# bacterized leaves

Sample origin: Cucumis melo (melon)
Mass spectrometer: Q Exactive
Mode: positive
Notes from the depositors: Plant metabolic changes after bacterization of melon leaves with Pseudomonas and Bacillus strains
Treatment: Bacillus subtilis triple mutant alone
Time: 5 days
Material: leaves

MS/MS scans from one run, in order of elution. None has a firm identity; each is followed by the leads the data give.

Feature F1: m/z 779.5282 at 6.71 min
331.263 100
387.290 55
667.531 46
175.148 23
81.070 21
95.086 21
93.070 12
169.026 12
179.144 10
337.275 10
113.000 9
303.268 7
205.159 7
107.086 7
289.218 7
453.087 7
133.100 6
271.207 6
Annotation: Low-mass fragments fit 107.086 C8H11+, 95.086 C7H11+, 93.070 C7H9+, 81.070 C6H9+. Formula: undetermined. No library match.

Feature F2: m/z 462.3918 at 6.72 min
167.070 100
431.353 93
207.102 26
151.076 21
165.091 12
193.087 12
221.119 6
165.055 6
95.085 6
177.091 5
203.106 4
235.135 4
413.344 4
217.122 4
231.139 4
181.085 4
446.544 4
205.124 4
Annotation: Low-mass fragments fit 165.091 C10H13O2+, 151.076 C9H11O2+, 95.085 C7H11+. Formula: undetermined. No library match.

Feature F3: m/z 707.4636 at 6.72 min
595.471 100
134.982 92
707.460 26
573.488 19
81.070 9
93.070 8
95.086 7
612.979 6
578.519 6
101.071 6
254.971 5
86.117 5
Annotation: Peaks explained: 134.982 CH5NaO4P+, 95.086 C7H11+, 93.070 C7H9+, 81.070 C6H9+. Ion C38H69NaO8P+, likely [M+Na]+ of C38H69O8P; structure open. Confidence 0.93.
Ranked candidates for C38H69O8P [M+Na]+: CCC=CCC=CCC=CCCCCCCCC(=O)OC(COC(=O)CCCCCCCCCCCCCCC)COP(=O)(O)OC, p=0.30; CCC=CCC=CCC=CCCCCCCCC(=O)OCC(COP(=O)(O)OC)OC(=O)CCCCCCCCCCCCCCC (in silico), p=0.04; CCCCC=CCC=CCCCCCCCC(=O)OC(COC(=O)CCCCCCCC=CCCCCCCC)COP(=O)(O)OC, p=0.03; something else, p=0.63
